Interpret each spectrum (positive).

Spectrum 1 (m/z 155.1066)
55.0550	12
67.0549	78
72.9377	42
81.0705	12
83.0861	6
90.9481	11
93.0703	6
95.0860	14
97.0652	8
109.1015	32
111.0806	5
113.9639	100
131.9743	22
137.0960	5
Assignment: Ion C9H15O2+, likely [M+H]+ of C9H14O2; structure open. Much of the strong signal is not assigned to this ion. Retention time: 2.4 min.

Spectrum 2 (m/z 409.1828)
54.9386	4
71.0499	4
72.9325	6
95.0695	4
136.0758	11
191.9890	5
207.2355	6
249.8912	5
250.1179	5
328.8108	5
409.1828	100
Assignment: Composition C16H34KO9+; not identified further. This ion alone may not settle the call. Retention time: 2.4 min.

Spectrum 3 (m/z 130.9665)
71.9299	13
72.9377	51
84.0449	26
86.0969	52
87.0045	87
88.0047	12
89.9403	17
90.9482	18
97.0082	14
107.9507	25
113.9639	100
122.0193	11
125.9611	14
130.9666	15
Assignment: Likely iron adduct ion: FeC2H5NO2+. Retention time: 2.4 min.

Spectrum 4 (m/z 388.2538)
86.0971	2
87.0447	4
89.0602	100	C4H9O2+
90.0637	4
133.0859	65	C6H13O3+
134.0895	4
177.1121	11	C8H17O4+
209.1530	2
283.1754	3
371.2271	14
372.2315	3
Assignment: Likely Octaethylene glycol, OCCOCCOCCOCCOCCOCCOCCOCCO (C16H34O9, [M+NH4]+). Likely class: Organooxygen compounds. Retention time: 2.4 min.
Ranked candidates for C16H34O9 [M+NH4]+: Octaethylene glycol, OCCOCCOCCOCCOCCOCCOCCOCCO 89%; not listed 11%

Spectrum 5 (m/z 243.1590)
74.0970	28
79.0548	21	C6H7+
81.0704	28	C6H9+
95.0495	94	C6H7O+
95.0859	31	C7H11+
99.0444	22	C5H7O2+
107.0857	20	C8H11+
109.0651	27	C7H9O+
123.0805	100	C8H11O+
141.0908	19	C8H13O2+
149.0960	38	C10H13O+ (loss of C3H10O3)
151.0753	34
153.0909	49	C9H13O2+ (loss of C4H10O2)
207.1377	45	C13H19O2+ (loss of 2 H2O)
Assignment: Ion C13H23O4+, likely [M+H]+ of C13H22O4; structure open. Retention time: 2.4 min.

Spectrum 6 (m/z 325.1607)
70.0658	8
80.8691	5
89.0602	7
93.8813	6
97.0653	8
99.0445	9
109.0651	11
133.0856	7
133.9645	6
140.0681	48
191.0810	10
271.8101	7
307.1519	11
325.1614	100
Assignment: Precursor loses H2O to 307.1519. Fragments with one fitting formula: 109.0651 C7H9O+, 99.0445 C5H7O2+, 97.0653 C6H9O+, 89.0602 C4H9O2+. Retention time: 2.4 min.

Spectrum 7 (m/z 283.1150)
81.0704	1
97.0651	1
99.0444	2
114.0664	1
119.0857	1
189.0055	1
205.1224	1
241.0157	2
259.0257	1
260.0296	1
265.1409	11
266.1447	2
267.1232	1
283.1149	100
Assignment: Tentative composition C12H20NaO6+. This ion alone may not settle the call. Retention time: 2.4 min.

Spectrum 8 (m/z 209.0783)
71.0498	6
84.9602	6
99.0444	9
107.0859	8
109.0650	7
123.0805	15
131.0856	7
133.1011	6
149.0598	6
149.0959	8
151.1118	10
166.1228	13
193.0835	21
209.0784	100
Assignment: Fragments with one fitting formula: 123.0805 C8H11O+, 109.0650 C7H9O+, 107.0859 C8H11+, 99.0444 C5H7O2+. Retention time: 2.4 min.

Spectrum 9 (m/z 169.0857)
79.0548	76	C6H7+ (loss of C3H6O3)
81.0705	62	C6H9+ (loss of C3H4O3)
83.0861	53	C6H11+ (loss of C3H2O3)
93.0704	52	C7H9+ (loss of C2H4O3)
95.0860	70	C7H11+ (loss of C2H2O3)
97.1016	82	C7H13+ (loss of C2O3)
107.0858	100	C8H11+ (loss of CH2O3)
109.0651	55	C7H9O+ (loss of C2H4O2)
111.0807	57	C7H11O+ (loss of C2H2O2)
123.0806	87	C8H11O+ (loss of CH2O2)
124.1122	56
125.0962	89	C8H13O+ (loss of CO2)
125.1074	54
135.0804	42
Assignment: Ion C9H13O3+, likely [M+H]+ of C9H12O3; structure open. Retention time: 2.4 min.

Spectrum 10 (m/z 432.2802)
85.0290	3
87.0446	6	C4H7O2+
89.0602	100	C4H9O2+
90.0636	4
131.0704	3
133.0860	62	C6H13O3+
134.0893	4
177.1121	12	C8H17O4+
221.1383	2
415.2536	9	C18H39O10+ (loss of NH3)
Assignment: Likely Nonaethylene glycol, OCCOCCOCCOCCOCCOCCOCCOCCOCCO (C18H38O10, [M+NH4]+). Likely class: Organooxygen compounds. Retention time: 2.5 min.
Ranked candidates for C18H38O10 [M+NH4]+: Nonaethylene glycol, OCCOCCOCCOCCOCCOCCOCCOCCOCCO 87%; not listed 13%

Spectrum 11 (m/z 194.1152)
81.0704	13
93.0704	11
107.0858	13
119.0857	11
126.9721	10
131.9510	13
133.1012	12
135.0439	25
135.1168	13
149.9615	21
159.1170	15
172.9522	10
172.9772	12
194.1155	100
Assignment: Composition C9H17NNaO2+; not identified further. This ion alone may not settle the call. Retention time: 2.5 min.

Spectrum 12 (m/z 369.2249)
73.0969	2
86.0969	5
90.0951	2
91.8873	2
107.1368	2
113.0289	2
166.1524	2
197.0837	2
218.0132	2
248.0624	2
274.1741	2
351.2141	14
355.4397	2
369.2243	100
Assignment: Fragments with one fitting formula: 86.0969 C5H12N+. Often a marker: 86.0969 (leucine or isoleucine immonium); isomers are possible. Retention time: 2.5 min.

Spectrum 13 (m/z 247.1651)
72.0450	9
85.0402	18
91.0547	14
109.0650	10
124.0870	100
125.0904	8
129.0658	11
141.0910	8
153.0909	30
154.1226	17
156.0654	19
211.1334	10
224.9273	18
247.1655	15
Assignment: Tentative composition C11H23N2O4+. This scan alone may not settle the call. Retention time: 2.5 min.

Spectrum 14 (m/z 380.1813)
72.0815	22	C4H10N+
91.8873	6
120.0812	20	C8H10N+
127.0866	9	C6H11N2O+
128.8304	5
129.1639	6	C9H21+
142.0864	12	C7H12NO2+
166.0864	18	C9H12NO2+
170.0814	8	C8H12NO3+
187.1076	100	C8H15N2O3+
188.1114	11
215.1025	10	C9H15N2O4+
262.2068	5
266.9961	5
Assignment: [M+H]+ of C18H25N3O6; a weak lead is Asp-Val-Phe, CC(C)C(NC(=O)C(N)CC(=O)O)C(=O)NC(Cc1ccccc1)C(=O)O or something close to it. Likely class: Polypeptides. Retention time: 2.5 min.
Ranked candidates for C18H25N3O6 [M+H]+: Asp-Val-Phe, CC(C)C(NC(=O)C(N)CC(=O)O)C(=O)NC(Cc1ccccc1)C(=O)O 65%; not listed 35%

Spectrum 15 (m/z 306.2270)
74.0970	100
84.0449	17
93.0704	16	C7H9+
99.0444	16	C5H7O2+
101.0601	21	C5H9O2+
109.1014	21	C8H13+
127.1119	28	C8H15O+
130.0498	24
143.1066	14	C8H15O2+
149.0958	28	C10H13O+
207.1377	55	C13H19O2+ (loss of C2H13NO3)
208.1413	12
225.1483	55	C13H21O3+ (loss of C2H11NO2)
243.1591	22	C13H23O4+ (loss of C2H9NO)
Assignment: Tentative composition C15H32NO5+. Retention time: 2.5 min.

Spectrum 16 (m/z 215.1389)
56.0502	12	C3H6N+
67.0549	7	C5H7+
69.0705	6	C5H9+
95.0859	4
109.1014	23	C8H13+
111.1171	2
119.0857	5	C9H11+ (loss of CH8N2O3)
136.1120	3
137.0960	21	C9H13O+ (loss of CH6N2O2)
154.1225	100	C9H16NO+ (loss of CH3NO2)
155.1257	12
172.1330	39	C9H18NO2+ (loss of HNCO)
173.1364	4
197.1283	3
Assignment: Likely Dethiobiotin, CC1NC(=O)NC1CCCCCC(=O)O (C10H18N2O3, [M+H]+). Retention time: 2.6 min.
Ranked candidates for C10H18N2O3 [M+H]+: Dethiobiotin, CC1NC(=O)NC1CCCCCC(=O)O 78%; not listed 22%

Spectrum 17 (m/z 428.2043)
60.0815	4
70.0659	4
72.0815	7	C4H10N+
86.0970	16	C5H12N+
91.8864	4
91.8889	3
104.1073	91	C5H14NO+
125.0000	6	C2H6O4P+
184.0733	100	C5H15NO4P+
225.1638	4	C17H21+
234.1917	3
359.1942	4
410.1932	6
428.2040	16	C17H35NO9P+ (precursor)
Assignment: Probably LPC 9:1;O2, C17H34NO9P, as [M+H]+. Retention time: 2.6 min.

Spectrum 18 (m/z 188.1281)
79.0549	9	C6H7+
83.0860	18	C6H11+
97.1016	33	C7H13+ (loss of C2H5NO3)
107.0858	44	C8H11+ (loss of CH7NO3)
111.0806	11	C7H11O+ (loss of C2H7NO2)
124.1121	18	C8H14N+ (loss of CH2O2 + H2O)
125.0961	49	C8H13O+ (loss of CH5NO2)
126.0995	9
135.0804	39	C9H11O+ (loss of 2 H2O + NH3)
142.1226	20	C8H16NO+ (loss of CH2O2)
152.1069	22	C9H14NO+ (loss of 2 H2O)
153.0908	29	C9H13O2+ (loss of H2O + NH3)
170.1174	100	C9H16NO2+ (loss of H2O)
171.1213	14
Assignment: [M+H]+ of C9H17NO3; best candidate, uncertain: 9-amino-9-oxononanoic acid, NC(=O)CCCCCCCC(=O)O. Likely class: Fatty Acyls. Retention time: 2.6 min.
Ranked candidates for C9H17NO3 [M+H]+: 9-amino-9-oxononanoic acid, NC(=O)CCCCCCCC(=O)O 52%; 8-amino-7-oxononanoic acid, CC(N)C(=O)CCCCCC(=O)O 7%; 8-amino-2-methyl-8-oxooctanoic acid, CC(CCCCCC(N)=O)C(=O)O 5%; not listed 36%

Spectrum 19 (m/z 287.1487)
99.0444	13	C5H7O2+
107.0494	31	C7H7O+
127.1118	5	C8H15O+
135.0805	15	C9H11O+
163.0752	49
164.0787	5
167.0702	100	C9H11O3+
168.0734	12
195.1015	38	C11H15O3+ (loss of C3H8O3)
196.1045	5
207.1376	6	C13H19O2+ (loss of CH4O4)
211.0963	6	C11H15O4+ (loss of C3H8O2)
213.1120	32	C11H17O4+ (loss of C3H6O2)
214.1149	6
Assignment: Ion C14H23O6+, likely [M+H]+ of C14H22O6; structure open. Retention time: 2.6 min.
Ranked candidates for C14H22O6 [M+H]+: COc1cc(CCCO)cc(OC)c1OC(CO)CO 14%; not listed 86%

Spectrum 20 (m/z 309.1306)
93.0703	5	C7H9+
99.0443	10	C5H7O2+
105.0698	4	C8H9+
107.0858	5	C8H11+
109.0650	5	C7H9O+
123.0805	6	C8H11O+
125.0962	12	C8H13O+
127.1116	4	C8H15O+
133.1011	5	C10H13+
137.0961	5	C9H13O+
145.1011	5	C11H13+
155.1065	6	C9H15O2+
234.0860	32	C11H15NaO4+•
309.1302	100	C14H22NaO6+ (precursor)
Assignment: Tentative composition C14H22NaO6+. Retention time: 2.6 min.

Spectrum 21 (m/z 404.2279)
59.0499	100	C3H7O+
74.0971	18
89.0602	65	C4H9O2+
90.0635	30
103.0757	91	C5H11O2+
104.0791	31
107.0860	44	C8H11+
119.0857	19	C9H11+
123.0807	18	C8H11O+
133.0860	43	C6H13O3+
134.0893	18
137.0962	69	C9H13O+
148.1051	21
207.1377	19	C13H19O2+
Assignment: Tentative composition C19H34NO8+. Retention time: 2.6 min.
Ranked candidates for C19H30O8 [M+NH4]+: CC1=CC(=O)CC(C)(C)C1C=CC(CO)OC1OC(CO)C(O)C(O)C1O 19%; Apocynoside I, CC(O)C=CC1C(COC2OC(CO)C(O)C(O)C2O)=CC(=O)CC1(C)C 9%; CC1=CC(=O)CC(C)(COC2OC(CO)C(O)C(O)C2O)C1C=CC(C)O 8%; not listed 64%

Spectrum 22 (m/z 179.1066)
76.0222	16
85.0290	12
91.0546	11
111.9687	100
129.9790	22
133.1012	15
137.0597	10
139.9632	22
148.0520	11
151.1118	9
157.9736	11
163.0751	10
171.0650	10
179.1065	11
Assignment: Ion C11H15O2+, likely [M+H]+ of C11H14O2; structure open. Much of the strong signal is not assigned to this ion. Retention time: 2.6 min.

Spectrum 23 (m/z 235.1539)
55.0550	34	C4H7+
79.0549	23	C6H7+
83.0861	30	C6H11+
97.1016	82	C7H13+
107.0857	42	C8H11+
119.0856	23	C9H11+
125.0962	100	C8H13O+
137.0961	36	C9H13O+ (loss of C2H10O4)
143.1067	27	C8H15O2+ (loss of C3H8O3)
172.1331	39
173.1172	21	C9H17O3+ (loss of C2H6O2)
193.9298	21
201.1123	26	C10H17O4+ (loss of CH6O)
217.1432	48	C11H21O4+ (loss of H2O)
Assignment: A weak lead: MG 8:0;O, C11H22O5, [M+H]+. Retention time: 2.6 min.

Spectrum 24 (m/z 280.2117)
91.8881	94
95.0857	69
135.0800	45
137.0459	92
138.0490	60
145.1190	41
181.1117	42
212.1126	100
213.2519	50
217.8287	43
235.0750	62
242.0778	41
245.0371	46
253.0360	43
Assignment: Tentative composition C13H30NO5+. This ion alone may not settle the call. Much of the strong signal is not assigned to this ion. Retention time: 2.6 min.

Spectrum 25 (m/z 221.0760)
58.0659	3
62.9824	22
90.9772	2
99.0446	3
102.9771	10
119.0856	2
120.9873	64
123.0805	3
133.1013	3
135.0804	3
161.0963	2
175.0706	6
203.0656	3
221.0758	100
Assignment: Fragments with one fitting formula: 135.0804 C9H11O+. Retention time: 2.7 min.

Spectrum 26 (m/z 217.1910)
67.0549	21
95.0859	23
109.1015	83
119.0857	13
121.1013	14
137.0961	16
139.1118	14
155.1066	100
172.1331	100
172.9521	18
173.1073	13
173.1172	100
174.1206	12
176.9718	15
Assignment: Tentative composition C11H25N2O2+. This ion alone may not settle the call. Much of the strong signal is not assigned to this ion. Retention time: 2.7 min.

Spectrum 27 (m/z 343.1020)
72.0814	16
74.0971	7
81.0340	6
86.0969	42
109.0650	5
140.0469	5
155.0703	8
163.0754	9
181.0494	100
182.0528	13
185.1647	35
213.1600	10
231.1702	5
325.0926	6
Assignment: Precursor loses C6H10O5 to 181.0494. Fragments with one fitting formula: 155.0703 C8H11O3+, 86.0969 C5H12N+, 81.0340 C5H5O+, 72.0814 C4H10N+. Often a marker: 86.0969 (leucine or isoleucine immonium); isomers are possible. Retention time: 2.7 min.

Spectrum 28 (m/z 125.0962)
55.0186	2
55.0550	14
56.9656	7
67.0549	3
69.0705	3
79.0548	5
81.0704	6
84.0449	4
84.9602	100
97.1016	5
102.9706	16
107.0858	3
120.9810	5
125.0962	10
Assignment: Tentative composition C8H13O+. Possibly formed in the source. Much of the strong signal is not assigned to this ion. Retention time: 2.7 min.

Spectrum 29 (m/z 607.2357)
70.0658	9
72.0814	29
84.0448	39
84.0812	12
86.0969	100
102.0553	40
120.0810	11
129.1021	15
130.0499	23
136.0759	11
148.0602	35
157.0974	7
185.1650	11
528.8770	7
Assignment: Fragments with one fitting formula: 157.0974 C7H13N2O2+, 136.0759 C8H10NO+, 130.0499 C5H8NO3+, 129.1021 C6H13N2O+, 120.0810 C8H10N+, 102.0553 C4H8NO2+, 86.0969 C5H12N+, 84.0812 C5H10N+, 84.0448 C4H6NO+, 72.0814 C4H10N+. Often a marker: 86.0969 (leucine or isoleucine immonium), 84.0448 (glutamate or glutamine fragment); isomers are possible. Retention time: 2.7 min.

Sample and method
Organism: Homo sapiens
MS platform: Q Exactive
Study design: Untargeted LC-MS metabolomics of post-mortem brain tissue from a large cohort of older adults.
Sample metadata: material: brain tissue
Dataset: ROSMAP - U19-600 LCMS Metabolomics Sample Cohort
Keywords: brain
